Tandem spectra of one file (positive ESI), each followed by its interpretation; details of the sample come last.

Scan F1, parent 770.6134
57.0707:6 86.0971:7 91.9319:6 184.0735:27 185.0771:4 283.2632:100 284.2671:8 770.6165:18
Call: Small ions: 86.0971 C5H12N+, 57.0707 C4H9+. Observed at 712 s.

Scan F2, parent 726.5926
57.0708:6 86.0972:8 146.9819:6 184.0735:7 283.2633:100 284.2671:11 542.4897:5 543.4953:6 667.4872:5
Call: Likely CCCCCCCCCCCCCCCC(=O)OCCOCCOCCOCCOCCOCCOc1ccc(CCCCCCCC)cc1 or a close isomer (C42H76O8, [M+NH4]+). Confidence 0.76. Observed at 729 s.
Peak assignments: 57.0708 C4H9+; 283.2633 C18H35O2+; 543.4953 C33H67O5+
Possible structures for C42H76O8 [M+NH4]+ (probability): CCCCCCCCCCCCCCCC(=O)OCCOCCOCCOCCOCCOCCOc1ccc(CCCCCCCC)cc1 76%; something else 24%

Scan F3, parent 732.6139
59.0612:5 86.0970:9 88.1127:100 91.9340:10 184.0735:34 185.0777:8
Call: Small ions: 88.1127 C5H14N+, 86.0970 C5H12N+, 59.0612 C2H7N2+. Observed at 718 s.

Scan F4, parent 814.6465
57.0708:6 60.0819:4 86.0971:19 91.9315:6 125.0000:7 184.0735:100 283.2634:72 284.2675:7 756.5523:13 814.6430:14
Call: Small ions: 86.0971 C5H12N+, 57.0708 C4H9+. Observed at 685 s.

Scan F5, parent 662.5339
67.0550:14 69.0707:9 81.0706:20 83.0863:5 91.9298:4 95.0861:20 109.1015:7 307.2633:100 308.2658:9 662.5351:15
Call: Formula candidates: C40H72NO6+ (91% of fragment height). Small ions: 95.0861 C7H11+, 81.0706 C6H9+, 69.0707 C5H9+, 67.0550 C5H7+. Observed at 720 s.

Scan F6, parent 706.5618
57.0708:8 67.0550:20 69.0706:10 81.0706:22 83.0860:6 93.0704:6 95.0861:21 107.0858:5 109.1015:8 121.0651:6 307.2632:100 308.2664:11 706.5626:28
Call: Formula candidates: C42H76NO7+ (92% of fragment height). The first would be C42H75NO7 as [M+H]+. Assuming C42H76NO7+: assigned ions: 307.2632 C20H35O2+, 121.0651 C8H9O+, 109.1015 C8H13+, 107.0858 C8H11+, 95.0861 C7H11+, 93.0704 C7H9+, 83.0860 C6H11+, 81.0706 C6H9+, 69.0706 C5H9+, 67.0550 C5H7+, 57.0708 C4H9+. Observed at 685 s.

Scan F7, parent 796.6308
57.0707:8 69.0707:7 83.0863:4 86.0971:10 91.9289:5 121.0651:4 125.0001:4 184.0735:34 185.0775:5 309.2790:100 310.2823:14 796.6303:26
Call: Small ions: 86.0971 C5H12N+, 69.0707 C5H9+, 57.0707 C4H9+. Observed at 725 s.

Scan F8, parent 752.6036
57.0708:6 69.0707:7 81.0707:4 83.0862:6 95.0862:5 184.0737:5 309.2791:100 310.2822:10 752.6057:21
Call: C44H82NO8+; most likely C44H78O8 as [M+NH4]+. No structure assigned. Confidence 0.88. Observed at 734 s.
Peak assignments: 57.0708 C4H9+; 69.0707 C5H9+; 81.0707 C6H9+; 83.0862 C6H11+; 95.0862 C7H11+; 309.2791 C20H37O2+; 752.6057 C44H82NO8+ (precursor)
Possible structures for C44H78O8 [M+NH4]+ (probability): CCCCCCCCC=CCCCCCCCC(=O)OCCOCCOCCOCCOCCOCCOc1ccc(CCCCCCCC)cc1 (in silico) 20%; something else 80%

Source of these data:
Species: Homo sapiens
Acquired on: Q-Exactive
Study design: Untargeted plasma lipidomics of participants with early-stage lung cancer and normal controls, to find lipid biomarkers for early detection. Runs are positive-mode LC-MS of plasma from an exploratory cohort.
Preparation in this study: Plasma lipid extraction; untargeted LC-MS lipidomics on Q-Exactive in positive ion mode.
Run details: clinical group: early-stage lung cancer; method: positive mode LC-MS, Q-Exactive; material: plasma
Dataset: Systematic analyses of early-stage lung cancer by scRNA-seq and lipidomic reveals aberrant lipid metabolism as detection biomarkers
